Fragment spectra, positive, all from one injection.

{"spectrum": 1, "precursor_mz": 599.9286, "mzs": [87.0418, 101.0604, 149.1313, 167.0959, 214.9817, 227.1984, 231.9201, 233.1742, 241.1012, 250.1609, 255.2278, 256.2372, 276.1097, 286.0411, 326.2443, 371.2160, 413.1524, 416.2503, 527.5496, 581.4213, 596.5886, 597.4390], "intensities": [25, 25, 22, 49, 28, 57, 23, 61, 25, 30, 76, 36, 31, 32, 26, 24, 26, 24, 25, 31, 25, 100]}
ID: Fragments with one fitting formula: 149.1313 C11H17+, 101.0604 C5H9O2+. RT 9.0 min.

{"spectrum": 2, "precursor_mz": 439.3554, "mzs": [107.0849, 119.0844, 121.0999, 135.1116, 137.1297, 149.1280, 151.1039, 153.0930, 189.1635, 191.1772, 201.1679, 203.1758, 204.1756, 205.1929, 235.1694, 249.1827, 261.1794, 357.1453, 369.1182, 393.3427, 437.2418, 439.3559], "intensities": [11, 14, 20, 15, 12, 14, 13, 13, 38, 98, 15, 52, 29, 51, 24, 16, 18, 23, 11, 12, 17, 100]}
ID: Ion formula probably C30H47O2+. Some main peaks are unassigned, so the spectrum may be mixed. RT 5.4 min.

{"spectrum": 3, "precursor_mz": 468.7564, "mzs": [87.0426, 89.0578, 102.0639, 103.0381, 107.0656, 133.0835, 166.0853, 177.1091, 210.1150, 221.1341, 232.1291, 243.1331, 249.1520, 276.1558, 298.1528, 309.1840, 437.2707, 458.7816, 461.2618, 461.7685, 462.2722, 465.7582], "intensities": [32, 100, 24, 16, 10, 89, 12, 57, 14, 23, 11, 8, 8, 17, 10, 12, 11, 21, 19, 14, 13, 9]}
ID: Fragments with one fitting formula: 103.0381 C4H7O3+. RT 3.5 min.

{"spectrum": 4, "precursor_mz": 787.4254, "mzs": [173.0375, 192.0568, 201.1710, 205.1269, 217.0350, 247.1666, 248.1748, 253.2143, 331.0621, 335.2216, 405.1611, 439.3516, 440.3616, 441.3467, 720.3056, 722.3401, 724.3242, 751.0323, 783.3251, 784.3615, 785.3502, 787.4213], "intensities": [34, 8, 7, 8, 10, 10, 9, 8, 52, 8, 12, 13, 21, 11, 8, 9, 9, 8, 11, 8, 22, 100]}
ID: [M+Na]+ of C41H64O13; a weak lead is Momordin Ic, CC1(C)CCC2(C(=O)O)CCC3(C)C(=CCC4C5(C)CCC(OC6OC(C(=O)O)C(O)C(OC7OCC(O)C(O)C7O)C6O)C(C)(C)C5CCC43C)C2C1 or something close to it. (p = 0.57). RT 5.4 min.
Structure candidates for C41H64O13 [M+Na]+, most likely first: 0.21 Momordin Ic, CC1(C)CCC2(C(=O)O)CCC3(C)C(=CCC4C5(C)CCC(OC6OC(C(=O)O)C(O)C(OC7OCC(O)C(O)C7O)C6O)C(C)(C)C5CCC43C)C2C1; 0.04 Scoparianoside C, CC1(C)CCC2(C(=O)O)CCC3(C)C(=C2C1)CCC1C2(C)CCC(OC4OC(C(=O)O)C(O)C(OC5OCC(O)C(O)C5O)C4O)C(C)(C)C2CCC13C; 0.03 Narcissiflorine, CC1(C)CCC2(C(=O)O)CCC3(C)C(=CCC4C5(C)CCC(OC6OC(C(=O)O)C(OC7OC(CO)C(O)C7O)C(O)C6O)C(C)(C)C5CCC43C)C2C1; 0.72 none of these
Peaks: 787.4213 C41H64NaO13+ (precursor); 439.3516 C28H48NaO2+; 335.2216 C20H31O4+; 331.0621 C11H16NaO10+; 247.1666 C14H24NaO2+; 217.0350 C8H9O7+; 192.0568 C14H8O+•

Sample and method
Organism or sample type: Homo sapiens
MS platform: maXis impact HD
Study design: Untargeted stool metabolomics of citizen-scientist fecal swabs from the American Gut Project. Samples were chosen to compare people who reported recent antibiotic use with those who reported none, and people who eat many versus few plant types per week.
Extract: 90% ethanol-water
Material: stool (fecal swab)
Method: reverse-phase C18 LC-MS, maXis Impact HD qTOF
Study: American Gut Phase 1 - Metabolomics
Keywords: human, stool, fecal, metabolome
MassIVE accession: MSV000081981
